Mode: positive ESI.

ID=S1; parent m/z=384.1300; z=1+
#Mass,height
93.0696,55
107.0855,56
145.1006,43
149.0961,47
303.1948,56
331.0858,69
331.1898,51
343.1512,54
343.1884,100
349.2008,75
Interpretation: Fragments with one fitting formula: 149.0961 C10H13O+, 107.0855 C8H11+, 93.0696 C7H9+. tR 8.5 min.

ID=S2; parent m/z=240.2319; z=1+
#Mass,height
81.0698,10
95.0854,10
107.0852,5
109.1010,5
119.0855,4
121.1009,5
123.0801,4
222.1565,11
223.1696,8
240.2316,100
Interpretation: Ion formula probably C15H30NO+. A better scan would help confirm this. tR 8.5 min.

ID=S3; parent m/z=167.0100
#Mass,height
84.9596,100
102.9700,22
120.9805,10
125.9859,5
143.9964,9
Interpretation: Reads as calcium adduct ion (CaC3H8N2O2Na+). tR 8.6 min.

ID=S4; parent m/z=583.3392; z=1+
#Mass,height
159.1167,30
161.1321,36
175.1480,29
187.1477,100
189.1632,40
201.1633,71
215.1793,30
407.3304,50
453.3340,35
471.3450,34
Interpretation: Ranked ion formulas (unconfirmed): C31H52O8P+ (100% of fragment height). Fragments with one fitting formula: 161.1321 C12H17+, 159.1167 C12H15+. tR 8.7 min.

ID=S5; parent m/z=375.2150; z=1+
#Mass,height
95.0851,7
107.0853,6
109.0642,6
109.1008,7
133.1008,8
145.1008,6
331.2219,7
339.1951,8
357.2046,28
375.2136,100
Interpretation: Ion formula C22H31O5+; adduct and structure open. A better scan would help confirm this. tR 8.7 min.
Peak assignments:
  95.0851 C7H11+
  107.0853 C8H11+
  109.0642 C7H9O+
  109.1008 C8H13+
  339.1951 C22H27O3+ loss of 2 H2O
  357.2046 C22H29O4+ loss of H2O
  375.2136 C22H31O5+ precursor

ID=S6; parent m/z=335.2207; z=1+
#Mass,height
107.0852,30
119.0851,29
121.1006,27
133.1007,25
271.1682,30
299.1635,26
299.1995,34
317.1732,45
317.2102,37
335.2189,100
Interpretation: Likely formula C20H30O4 ([M+H]+, ion C20H31O4+). tR 8.7 min.
Peak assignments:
  107.0852 C8H11+
  119.0851 C9H11+
  271.1682 C18H23O2+ loss of C2H8O2
  299.1995 C20H27O2+ loss of 2 H2O
  317.2102 C20H29O3+ loss of H2O
  335.2189 C20H31O4+ precursor

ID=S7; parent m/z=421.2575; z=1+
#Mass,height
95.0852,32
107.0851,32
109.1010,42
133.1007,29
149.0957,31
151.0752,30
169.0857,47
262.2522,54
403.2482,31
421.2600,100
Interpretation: Ion formula C24H37O6+; adduct and structure open. A better scan would help confirm this. tR 8.7 min.
Peak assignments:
  95.0852 C7H11+
  107.0851 C8H11+
  109.1010 C8H13+
  149.0957 C10H13O+
  151.0752 C9H11O2+
  169.0857 C9H13O3+
  403.2482 C24H35O5+ loss of H2O
  421.2600 C24H37O6+ precursor

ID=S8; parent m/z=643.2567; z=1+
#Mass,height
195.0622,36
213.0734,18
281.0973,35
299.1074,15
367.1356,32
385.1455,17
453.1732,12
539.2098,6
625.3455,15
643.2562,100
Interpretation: [M+Na]+ of C28H44O15, probably CC(O)CC(=O)OC(C)CC(=O)OC(C)CC(=O)OC(C)CC(=O)OC(C)CC(=O)OC(C)CC(=O)OC(C)CC(=O)O. Likely class: Carboxylic acids and derivatives. tR 8.8 min.
Possible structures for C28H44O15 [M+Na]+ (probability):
  CC(O)CC(=O)OC(C)CC(=O)OC(C)CC(=O)OC(C)CC(=O)OC(C)CC(=O)OC(C)CC(=O)OC(C)CC(=O)O, p=0.77
  none of these, p=0.23
Peak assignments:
  195.0622 C8H12NaO4+
  213.0734 C8H14NaO5+
  367.1356 C16H24NaO8+
  385.1455 C16H26NaO9+
  643.2562 C28H44NaO15+ precursor

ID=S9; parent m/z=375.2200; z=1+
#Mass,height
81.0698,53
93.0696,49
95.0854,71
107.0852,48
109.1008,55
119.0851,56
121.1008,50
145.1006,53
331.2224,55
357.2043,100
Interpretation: Fragments with one fitting formula: 119.0851 C9H11+, 109.1008 C8H13+, 107.0852 C8H11+, 95.0854 C7H11+, 93.0696 C7H9+, 81.0698 C6H9+. tR 9.0 min.

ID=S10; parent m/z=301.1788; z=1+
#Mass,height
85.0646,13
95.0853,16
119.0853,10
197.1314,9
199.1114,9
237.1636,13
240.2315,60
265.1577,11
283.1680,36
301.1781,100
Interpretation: Ion formula C19H25O3+; adduct and structure open. tR 9.0 min.
Peak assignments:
  85.0646 C5H9O+
  95.0853 C7H11+
  119.0853 C9H11+ loss of C10H14O3
  197.1314 C15H17+ loss of C4H8O3
  199.1114 C14H15O+ loss of C5H10O2
  237.1636 C18H21+ loss of CH2O2 + H2O
  265.1577 C19H21O+ loss of 2 H2O
  283.1680 C19H23O2+ loss of H2O
  301.1781 C19H25O3+ precursor

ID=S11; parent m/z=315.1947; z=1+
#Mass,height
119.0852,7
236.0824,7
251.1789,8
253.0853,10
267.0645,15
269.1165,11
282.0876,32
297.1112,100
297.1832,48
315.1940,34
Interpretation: Ion formula C20H27O3+; adduct and structure open. Much of the strong signal is not assigned to this ion. tR 9.1 min.

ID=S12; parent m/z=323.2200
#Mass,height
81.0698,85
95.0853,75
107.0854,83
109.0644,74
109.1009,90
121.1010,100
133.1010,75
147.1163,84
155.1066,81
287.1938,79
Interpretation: Likely formula C19H30O4 ([M+H]+, ion C19H31O4+). A better scan would help confirm this. tR 9.2 min.
Peak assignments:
  81.0698 C6H9+
  95.0853 C7H11+
  107.0854 C8H11+
  109.0644 C7H9O+
  109.1009 C8H13+
  147.1163 C11H15+ loss of C8H16O4
  155.1066 C9H15O2+ loss of C10H16O2

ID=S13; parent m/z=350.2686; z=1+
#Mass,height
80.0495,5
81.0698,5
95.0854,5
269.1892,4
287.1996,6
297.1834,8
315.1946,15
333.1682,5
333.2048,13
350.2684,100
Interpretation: Fragments with one fitting formula: 95.0854 C7H11+, 81.0698 C6H9+, 80.0495 C5H6N+. tR 9.2 min.

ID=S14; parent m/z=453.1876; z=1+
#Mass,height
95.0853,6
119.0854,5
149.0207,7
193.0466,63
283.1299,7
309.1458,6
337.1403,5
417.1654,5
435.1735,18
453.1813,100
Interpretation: Ranked ion formulas (unconfirmed): C24H30NaO7+ (92% of fragment height). Top candidate: [M+Na]+ of C24H30O7. Under C24H30NaO7+: assigned ions: 337.1403 C19H22NaO4+, 309.1458 C18H22NaO3+, 283.1299 C16H20NaO3+, 193.0466 C8H10NaO4+, 149.0207 C6H6NaO3+, 119.0854 C9H11+, 95.0853 C7H11+. tR 9.2 min.

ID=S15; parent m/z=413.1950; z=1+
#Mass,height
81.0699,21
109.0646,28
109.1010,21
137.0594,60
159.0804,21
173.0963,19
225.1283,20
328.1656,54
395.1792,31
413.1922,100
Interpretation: Fragments with one fitting formula: 109.1010 C8H13+, 109.0646 C7H9O+, 81.0699 C6H9+. tR 9.3 min.

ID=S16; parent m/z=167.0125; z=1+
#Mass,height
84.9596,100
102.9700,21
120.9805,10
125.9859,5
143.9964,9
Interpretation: Likely inorganic or metal-containing ion. tR 9.3 min.

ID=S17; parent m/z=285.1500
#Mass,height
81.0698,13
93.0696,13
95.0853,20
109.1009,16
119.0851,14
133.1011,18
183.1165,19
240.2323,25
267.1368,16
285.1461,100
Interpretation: Fragments with one fitting formula: 119.0851 C9H11+, 109.1009 C8H13+, 95.0853 C7H11+, 93.0696 C7H9+, 81.0698 C6H9+. tR 9.4 min.

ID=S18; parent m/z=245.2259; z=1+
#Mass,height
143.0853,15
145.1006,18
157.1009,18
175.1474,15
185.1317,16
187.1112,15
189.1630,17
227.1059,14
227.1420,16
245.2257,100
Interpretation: Ion formula probably C18H29+. tR 9.4 min.
Peak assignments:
  175.1474 C13H19+ loss of C5H10
  189.1630 C14H21+ loss of C4H8
  245.2257 C18H29+ precursor

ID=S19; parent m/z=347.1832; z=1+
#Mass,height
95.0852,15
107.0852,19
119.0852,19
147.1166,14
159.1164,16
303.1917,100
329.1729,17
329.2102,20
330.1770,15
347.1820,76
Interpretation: Ranked ion formulas (unconfirmed): C18H28NaO5+ (76% of fragment height). Losses from the precursor: H2O to 329.1729. Fragments with one fitting formula: 159.1164 C12H15+, 147.1166 C11H15+, 119.0852 C9H11+, 107.0852 C8H11+, 95.0852 C7H11+. tR 9.4 min.

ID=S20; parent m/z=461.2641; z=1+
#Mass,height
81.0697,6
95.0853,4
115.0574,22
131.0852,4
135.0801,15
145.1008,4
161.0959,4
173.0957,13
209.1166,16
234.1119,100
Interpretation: Likely formula C25H33NO6 ([M+NH4]+, ion C25H37N2O6+). A better scan would help confirm this. tR 9.4 min.
Possible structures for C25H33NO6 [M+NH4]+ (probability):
  CC(C)OCC(O)COc1ccc(C(C)(C)c2ccc(OCC3CNC(=O)O3)cc2)cc1 (in silico), p=0.16
  none of these, p=0.84
Peak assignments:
  81.0697 C6H9+
  95.0853 C7H11+
  135.0801 C9H11O+
  161.0959 C11H13O+
  173.0957 C12H13O+
  209.1166 C12H17O3+
  234.1119 C13H16NO3+

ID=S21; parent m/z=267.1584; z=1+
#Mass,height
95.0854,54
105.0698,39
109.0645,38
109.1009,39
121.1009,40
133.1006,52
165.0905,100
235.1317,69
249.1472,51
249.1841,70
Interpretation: Likely formula C15H22O4 ([M+H]+, ion C15H23O4+). tR 9.5 min.
Peak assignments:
  95.0854 C7H11+ loss of C8H12O4
  105.0698 C8H9+ loss of C7H14O4
  109.0645 C7H9O+ loss of C8H14O3
  109.1009 C8H13+ loss of C7H10O4
  165.0905 C10H13O2+ loss of C5H10O2
  235.1317 C14H19O3+ loss of CH4O
  249.1472 C15H21O3+ loss of H2O

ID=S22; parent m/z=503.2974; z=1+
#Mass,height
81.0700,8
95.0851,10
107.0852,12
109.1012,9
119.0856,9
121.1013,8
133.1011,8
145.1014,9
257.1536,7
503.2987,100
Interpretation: Likely formula C27H44O7 ([M+Na]+, ion C27H44NaO7+). tR 9.5 min.
Peak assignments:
  81.0700 C6H9+
  95.0851 C7H11+
  107.0852 C8H11+
  109.1012 C8H13+
  119.0856 C9H11+
  257.1536 C17H21O2+
  503.2987 C27H44NaO7+ precursor

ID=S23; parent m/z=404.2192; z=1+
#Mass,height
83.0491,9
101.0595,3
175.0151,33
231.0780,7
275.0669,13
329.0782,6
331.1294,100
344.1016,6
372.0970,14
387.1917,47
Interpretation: Likely metal adduct ion. tR 9.5 min.

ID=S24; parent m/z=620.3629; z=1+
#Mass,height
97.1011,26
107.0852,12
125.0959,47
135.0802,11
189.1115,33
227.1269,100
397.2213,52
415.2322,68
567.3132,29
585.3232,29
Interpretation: Ion formula probably C30H54NO12+. tR 9.6 min.
Peak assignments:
  97.1011 C7H13+
  107.0852 C8H11+
  125.0959 C8H13O+
  135.0802 C9H11O+
  189.1115 C9H17O4+
  227.1269 C12H19O4+
  397.2213 C21H33O7+
  415.2322 C21H35O8+
  567.3132 C30H47O10+ loss of 2 H2O + NH3

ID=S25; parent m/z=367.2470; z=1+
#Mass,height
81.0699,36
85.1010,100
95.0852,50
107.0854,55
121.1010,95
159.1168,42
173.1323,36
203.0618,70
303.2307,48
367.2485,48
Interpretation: Likely formula C21H34O5 ([M+H]+, ion C21H35O5+). tR 9.6 min.
Peak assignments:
  81.0699 C6H9+
  85.1010 C6H13+
  95.0852 C7H11+
  107.0854 C8H11+
  159.1168 C12H15+
  173.1323 C13H17+ loss of C8H18O5
  303.2307 C20H31O2+ loss of CH2O2 + H2O
  367.2485 C21H35O5+ precursor

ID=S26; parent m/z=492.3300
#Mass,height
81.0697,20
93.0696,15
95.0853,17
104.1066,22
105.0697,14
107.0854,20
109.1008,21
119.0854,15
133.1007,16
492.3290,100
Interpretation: Ion formula probably C28H46NO6+. A better scan would help confirm this. tR 9.7 min.
Peak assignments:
  81.0697 C6H9+
  93.0696 C7H9+
  95.0853 C7H11+
  104.1066 C5H14NO+
  105.0697 C8H9+
  107.0854 C8H11+
  109.1008 C8H13+
  119.0854 C9H11+
  492.3290 C28H46NO6+ precursor

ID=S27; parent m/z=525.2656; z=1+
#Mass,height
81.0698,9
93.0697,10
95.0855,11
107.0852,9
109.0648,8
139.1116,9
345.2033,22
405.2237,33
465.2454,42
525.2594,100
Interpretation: Losses from the precursor: C2H4O2 to 465.2454, C6H12O6 to 345.2033. Fragments with one fitting formula: 139.1116 C9H15O+, 109.0648 C7H9O+, 107.0852 C8H11+, 95.0855 C7H11+, 93.0697 C7H9+, 81.0698 C6H9+. tR 9.7 min.

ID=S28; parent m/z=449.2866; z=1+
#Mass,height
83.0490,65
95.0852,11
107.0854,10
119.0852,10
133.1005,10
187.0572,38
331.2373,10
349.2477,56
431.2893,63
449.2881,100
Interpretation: Ion formula probably C24H42NaO6+. Another ion of the same compound would help confirm this. tR 9.7 min.
Peak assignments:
  83.0490 C5H7O+
  95.0852 C7H11+
  107.0854 C8H11+
  119.0852 C9H11+
  187.0572 C6H12NaO5+
  449.2881 C24H42NaO6+ precursor

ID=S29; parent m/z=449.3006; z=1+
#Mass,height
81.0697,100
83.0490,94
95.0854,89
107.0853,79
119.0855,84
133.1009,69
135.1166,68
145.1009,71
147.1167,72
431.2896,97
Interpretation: Ion formula probably C25H41N2O5+. tR 9.8 min.
Peak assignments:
  81.0697 C6H9+
  83.0490 C5H7O+
  95.0854 C7H11+
  107.0853 C8H11+
  119.0855 C9H11+
  135.1166 C10H15+
  147.1167 C11H15+
  431.2896 C25H39N2O4+ loss of H2O

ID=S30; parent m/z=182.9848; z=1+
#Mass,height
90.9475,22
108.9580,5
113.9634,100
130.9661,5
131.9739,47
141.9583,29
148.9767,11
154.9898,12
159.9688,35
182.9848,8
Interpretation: Reads as iron adduct ion (FeC5H7N2O2+). tR 9.8 min.

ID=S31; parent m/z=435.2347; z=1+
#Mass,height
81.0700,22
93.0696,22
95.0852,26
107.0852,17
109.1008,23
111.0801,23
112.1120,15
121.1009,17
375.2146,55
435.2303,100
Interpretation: Losses from the precursor: C2H4O2 to 375.2146. Fragments with one fitting formula: 112.1120 C7H14N+, 111.0801 C7H11O+, 109.1008 C8H13+, 107.0852 C8H11+, 95.0852 C7H11+, 93.0696 C7H9+, 81.0700 C6H9+. tR 9.8 min.

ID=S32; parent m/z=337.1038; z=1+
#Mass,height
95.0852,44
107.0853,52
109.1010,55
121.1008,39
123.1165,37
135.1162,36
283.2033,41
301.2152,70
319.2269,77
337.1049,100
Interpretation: Ion formula probably C18H18NaO5+. tR 9.9 min.
Peak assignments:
  95.0852 C7H11+
  107.0853 C8H11+
  109.1010 C8H13+
  135.1162 C10H15+
  337.1049 C18H18NaO5+ precursor

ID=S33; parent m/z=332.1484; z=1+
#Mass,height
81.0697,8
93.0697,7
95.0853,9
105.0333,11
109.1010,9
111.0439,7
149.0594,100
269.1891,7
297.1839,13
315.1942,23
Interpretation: [M+NH4]+ of C18H18O5, probably Diethylene glycol dibenzoate, O=C(OCCOCCOC(=O)c1ccccc1)c1ccccc1. tR 9.9 min.
Possible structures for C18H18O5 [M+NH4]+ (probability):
  Diethylene glycol dibenzoate, O=C(OCCOCCOC(=O)c1ccccc1)c1ccccc1, p=0.75
  1-(1-benzoyloxyethoxy)ethyl benzoate, CC(OC(=O)c1ccccc1)OC(C)OC(=O)c1ccccc1, p=0.09
  none of these, p=0.16
Peak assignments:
  81.0697 C6H9+
  93.0697 C7H9+
  95.0853 C7H11+
  105.0333 C7H5O+ benzoyl
  109.1010 C8H13+
  111.0439 C6H7O2+
  149.0594 C9H9O2+ loss of C9H13NO3

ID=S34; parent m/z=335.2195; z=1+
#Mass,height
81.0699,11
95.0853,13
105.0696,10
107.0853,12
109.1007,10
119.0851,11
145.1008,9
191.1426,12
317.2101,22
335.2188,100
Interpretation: Fragments with one fitting formula: 119.0851 C9H11+, 109.1007 C8H13+, 107.0853 C8H11+, 105.0696 C8H9+, 95.0853 C7H11+, 81.0699 C6H9+. tR 10.0 min.
